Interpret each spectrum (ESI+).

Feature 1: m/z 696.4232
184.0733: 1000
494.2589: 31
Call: Best ion formula, uncertain: C37H63NO9P+. Observed at 3.3 min. CE 30.
Peaks: m/z 184.0733 C5H15NO4P+

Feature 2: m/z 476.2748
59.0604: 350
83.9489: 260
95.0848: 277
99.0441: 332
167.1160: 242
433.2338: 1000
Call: By mass alone: 99.0441 C5H7O2+, 59.0604 C2H7N2+. The spectrum may be mixed. Observed at 3.3 min. CE 30.

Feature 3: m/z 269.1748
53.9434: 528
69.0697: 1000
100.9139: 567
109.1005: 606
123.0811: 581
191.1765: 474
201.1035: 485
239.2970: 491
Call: Composition C15H25O4+; not identified further. This scan alone may not settle the call. Some main peaks are unassigned, so the spectrum may be mixed. The spectrum may be mixed. Observed at 3.4 min. CE 30.

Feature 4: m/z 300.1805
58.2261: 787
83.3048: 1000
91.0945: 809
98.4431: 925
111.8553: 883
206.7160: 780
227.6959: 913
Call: Best ion formula, uncertain: C15H26NO5+. This scan alone may not settle the call. Some main peaks are unassigned, so the spectrum may be mixed. Observed at 3.4 min. CE 30.

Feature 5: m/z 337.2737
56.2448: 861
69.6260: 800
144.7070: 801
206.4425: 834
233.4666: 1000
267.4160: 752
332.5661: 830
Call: Best ion formula, uncertain: C21H37O3+. This scan alone may not settle the call. Some main peaks are unassigned, so the spectrum may be mixed. Observed at 3.4 min. CE 30.

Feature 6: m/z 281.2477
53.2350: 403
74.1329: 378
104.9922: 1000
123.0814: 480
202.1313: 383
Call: Best ion formula, uncertain: C18H33O2+. This scan alone may not settle the call. Some main peaks are unassigned, so the spectrum may be mixed. Observed at 3.4 min. CE 30.

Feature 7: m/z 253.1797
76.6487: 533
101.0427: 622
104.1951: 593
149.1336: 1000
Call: Composition C15H25O3+; not identified further. This scan alone may not settle the call. The spectrum may be mixed. Observed at 3.4 min. CE 30.

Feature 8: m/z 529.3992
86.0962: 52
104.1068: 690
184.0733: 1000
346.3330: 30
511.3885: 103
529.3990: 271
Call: Mass differences fit H2O to 511.3885. By mass alone: 104.1068 C5H14NO+, 86.0962 C5H12N+. Commonly read as 104.1068 (choline), though other structures fit. Observed at 3.4 min. CE 30.

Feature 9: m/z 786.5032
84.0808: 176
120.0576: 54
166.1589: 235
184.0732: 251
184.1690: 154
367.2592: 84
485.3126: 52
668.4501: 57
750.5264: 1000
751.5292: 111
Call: Mass differences fit HCl to 750.5264. By mass alone: 166.1589 C11H20N+, 84.0808 C5H10N+. Commonly read as 84.0808 (lysine or pipecolate immonium), though other structures fit. Observed at 3.4 min. CE 30.

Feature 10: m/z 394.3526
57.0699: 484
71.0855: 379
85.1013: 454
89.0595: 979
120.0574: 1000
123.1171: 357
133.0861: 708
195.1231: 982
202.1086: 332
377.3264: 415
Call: Composition C21H48NO5+; not identified further. This scan alone may not settle the call. The spectrum may be mixed. Observed at 3.4 min. CE 30.
Peaks: m/z 377.3264 C21H45O5+ loss of NH3; m/z 195.1231 C8H19O5+; m/z 123.1171 C9H15+; m/z 85.1013 C6H13+; m/z 71.0855 C5H11+; m/z 57.0699 C4H9+

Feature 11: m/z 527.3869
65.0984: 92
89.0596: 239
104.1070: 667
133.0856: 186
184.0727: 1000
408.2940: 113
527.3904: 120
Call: By mass alone: 133.0856 C6H13O3+, 104.1070 C5H14NO+, 89.0596 C4H9O2+. Commonly read as 133.0856 (polyethylene glycol unit), 104.1070 (choline), 89.0596 (polyethylene glycol unit), though other structures fit. The spectrum may be mixed. Observed at 3.4 min. CE 30.

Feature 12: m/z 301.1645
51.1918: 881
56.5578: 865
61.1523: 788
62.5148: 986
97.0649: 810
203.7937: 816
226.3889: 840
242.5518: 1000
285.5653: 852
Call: Best ion formula, uncertain: C15H25O6+. Another ion of the same compound would help confirm this. Some main peaks are unassigned, so the spectrum may be mixed. Observed at 3.4 min. CE 30.

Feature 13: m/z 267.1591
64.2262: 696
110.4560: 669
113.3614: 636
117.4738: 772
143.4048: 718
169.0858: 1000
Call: Composition C15H23O4+; not identified further. This scan alone may not settle the call. Some main peaks are unassigned, so the spectrum may be mixed. The spectrum may be mixed. Observed at 3.4 min. CE 30.

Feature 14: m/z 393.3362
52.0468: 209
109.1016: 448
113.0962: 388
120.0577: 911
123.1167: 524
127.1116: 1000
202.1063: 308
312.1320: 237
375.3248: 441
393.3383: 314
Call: Best ion formula, uncertain: C25H45O3+. The spectrum may be mixed. Observed at 3.4 min. CE 30.
Peaks: m/z 393.3383 C25H45O3+ precursor; m/z 375.3248 C25H43O2+ loss of H2O; m/z 127.1116 C8H15O+; m/z 123.1167 C9H15+; m/z 120.0577 C8H8O+•; m/z 113.0962 C7H13O+; m/z 109.1016 C8H13+

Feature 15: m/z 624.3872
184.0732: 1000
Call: Likely the lipid PC 22:1;O2 (C30H59NO10P, [M]+). Observed at 3.4 min. CE 30.
Peaks: m/z 184.0732 C5H15NO4P+

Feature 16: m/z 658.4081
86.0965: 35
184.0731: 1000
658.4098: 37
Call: Tentatively the lipid PS O-28:4 (C34H60NO9P, [M+H]+). Observed at 3.4 min. CE 30.
Peaks: m/z 658.4098 C34H61NO9P+ precursor; m/z 184.0731 C5H15NO4P+

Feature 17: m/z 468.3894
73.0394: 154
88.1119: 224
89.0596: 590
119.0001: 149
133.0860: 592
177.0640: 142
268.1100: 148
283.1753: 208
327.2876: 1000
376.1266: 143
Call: Composition C24H54NO7+; not identified further. The spectrum may be mixed. Observed at 3.4 min. CE 30.

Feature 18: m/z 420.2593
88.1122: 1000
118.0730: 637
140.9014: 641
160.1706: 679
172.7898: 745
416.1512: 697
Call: Best ion formula, uncertain: C20H38NO8+. This scan alone may not settle the call. Some main peaks are unassigned, so the spectrum may be mixed. Observed at 3.4 min. CE 30.

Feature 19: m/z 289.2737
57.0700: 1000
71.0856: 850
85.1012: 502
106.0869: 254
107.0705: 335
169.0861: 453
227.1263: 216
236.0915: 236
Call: C17H37O3+; most likely C17H36O3 as [M+H]+. No structure assigned. Observed at 3.4 min. CE 30.
Peaks: m/z 107.0705 C4H11O3+; m/z 85.1012 C6H13+; m/z 71.0856 C5H11+; m/z 57.0700 C4H9+

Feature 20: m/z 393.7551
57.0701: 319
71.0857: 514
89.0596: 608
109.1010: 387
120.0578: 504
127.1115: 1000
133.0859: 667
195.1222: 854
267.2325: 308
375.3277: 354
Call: By mass alone: 133.0859 C6H13O3+, 127.1115 C8H15O+, 109.1010 C8H13+, 89.0596 C4H9O2+, 71.0857 C5H11+, 57.0701 C4H9+. Commonly read as 133.0859 (polyethylene glycol unit), 89.0596 (polyethylene glycol unit), though other structures fit. The spectrum may be mixed. Observed at 3.4 min. CE 30.

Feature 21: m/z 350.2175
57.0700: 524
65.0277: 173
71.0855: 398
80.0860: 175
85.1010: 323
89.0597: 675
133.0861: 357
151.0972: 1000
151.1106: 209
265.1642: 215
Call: Best ion formula, uncertain: C16H32NO7+. The spectrum may be mixed. Observed at 3.4 min. CE 30.
Peaks: m/z 265.1642 C12H25O6+ loss of C4H7NO; m/z 151.1106 C10H15O+; m/z 151.0972 C6H15O4+; m/z 133.0861 C6H13O3+; m/z 89.0597 C4H9O2+; m/z 85.1010 C6H13+; m/z 71.0855 C5H11+; m/z 57.0700 C4H9+

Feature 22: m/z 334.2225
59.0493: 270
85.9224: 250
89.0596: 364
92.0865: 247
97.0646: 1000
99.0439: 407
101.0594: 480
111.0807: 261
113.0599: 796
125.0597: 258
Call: Composition C16H32NO6+; not identified further. This scan alone may not settle the call. The spectrum may be mixed. Observed at 3.4 min. CE 30.
Peaks: m/z 125.0597 C7H9O2+; m/z 113.0599 C6H9O2+; m/z 111.0807 C7H11O+; m/z 101.0594 C5H9O2+; m/z 99.0439 C5H7O2+; m/z 97.0646 C6H9O+; m/z 89.0596 C4H9O2+; m/z 59.0493 C3H7O+

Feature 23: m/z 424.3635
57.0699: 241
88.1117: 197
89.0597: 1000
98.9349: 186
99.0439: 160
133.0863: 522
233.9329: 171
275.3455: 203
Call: Tentatively Laureth-5, CCCCCCCCCCCCOCCOCCOCCOCCOCCO or a related isomer (C22H46O6, [M+NH4]+). The spectrum may be mixed. Observed at 3.4 min. CE 30.
Ranked candidates for C22H46O6 [M+NH4]+: Laureth-5, CCCCCCCCCCCCOCCOCCOCCOCCOCCO (16%); something else (84%)
Peaks: m/z 99.0439 C5H7O2+; m/z 57.0699 C4H9+

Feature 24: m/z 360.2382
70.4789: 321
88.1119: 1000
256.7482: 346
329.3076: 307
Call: Best ion formula, uncertain: C18H34NO6+. This scan alone may not settle the call. The spectrum may be mixed. Observed at 3.4 min. CE 30.
Peaks: m/z 88.1119 C5H14N+

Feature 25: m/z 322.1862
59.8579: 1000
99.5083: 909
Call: Composition C14H28NO7+; not identified further. This scan alone may not settle the call. Some main peaks are unassigned, so the spectrum may be mixed. Observed at 3.4 min. CE 30.

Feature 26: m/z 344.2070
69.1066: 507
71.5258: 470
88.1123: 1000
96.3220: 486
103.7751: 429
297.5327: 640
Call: Best ion formula, uncertain: C17H30NO6+. Another ion of the same compound would help confirm this. Some main peaks are unassigned, so the spectrum may be mixed. The spectrum may be mixed. Observed at 3.4 min. CE 30.

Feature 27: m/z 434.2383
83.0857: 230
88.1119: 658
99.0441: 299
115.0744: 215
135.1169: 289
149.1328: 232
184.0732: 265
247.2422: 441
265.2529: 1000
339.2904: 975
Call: By mass alone: 135.1169 C10H15+, 99.0441 C5H7O2+, 88.1119 C5H14N+, 83.0857 C6H11+. The spectrum may be mixed. Observed at 3.4 min. CE 30.

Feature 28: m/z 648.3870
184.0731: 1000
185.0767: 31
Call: Tentatively the lipid PC 24:3;O2 (C32H58NO10P, [M+H]+). The spectrum may be mixed. Observed at 3.4 min. CE 30.
Peaks: m/z 184.0731 C5H15NO4P+

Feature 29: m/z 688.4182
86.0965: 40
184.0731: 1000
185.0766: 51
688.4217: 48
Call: C35H63NO10P+; most likely C35H62NO10P as [M+H]+. No structure assigned. Observed at 3.4 min. CE 30.
Peaks: m/z 688.4217 C35H63NO10P+ precursor; m/z 184.0731 C5H15NO4P+; m/z 86.0965 C5H12N+

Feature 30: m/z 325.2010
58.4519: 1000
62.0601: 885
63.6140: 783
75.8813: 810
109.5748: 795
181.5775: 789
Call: Composition C18H29O5+; not identified further. This scan alone may not settle the call. Some main peaks are unassigned, so the spectrum may be mixed. The spectrum may be mixed. Observed at 3.4 min. CE 30.

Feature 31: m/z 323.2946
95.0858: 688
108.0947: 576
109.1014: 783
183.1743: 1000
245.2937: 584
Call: Best ion formula, uncertain: C21H39O2+. Observed at 3.4 min. CE 30.
Peaks: m/z 183.1743 C12H23O+; m/z 109.1014 C8H13+; m/z 95.0858 C7H11+

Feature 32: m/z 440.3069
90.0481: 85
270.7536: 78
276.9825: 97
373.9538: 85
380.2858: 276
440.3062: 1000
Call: Composition C23H44NaO6+; not identified further. What was isolated is the M+1 isotope of that ion. Observed at 3.4 min. CE 30.

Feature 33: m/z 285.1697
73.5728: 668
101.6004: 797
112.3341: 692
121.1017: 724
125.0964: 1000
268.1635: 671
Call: Best ion formula, uncertain: C15H25O5+. Some main peaks are unassigned, so the spectrum may be mixed. The spectrum may be mixed. Observed at 3.4 min. CE 30.

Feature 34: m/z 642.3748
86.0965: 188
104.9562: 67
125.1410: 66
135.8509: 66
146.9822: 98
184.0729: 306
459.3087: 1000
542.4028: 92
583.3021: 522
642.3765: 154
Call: Best ion formula, uncertain: C31H58NNaO9P+. Observed at 3.4 min. CE 30.
Peaks: m/z 642.3765 C31H58NNaO9P+ precursor; m/z 146.9822 C2H5NaO4P+; m/z 86.0965 C5H12N+

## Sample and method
Mass spectrometer: Thermo Orbitrap ID-X Tribrid
Sample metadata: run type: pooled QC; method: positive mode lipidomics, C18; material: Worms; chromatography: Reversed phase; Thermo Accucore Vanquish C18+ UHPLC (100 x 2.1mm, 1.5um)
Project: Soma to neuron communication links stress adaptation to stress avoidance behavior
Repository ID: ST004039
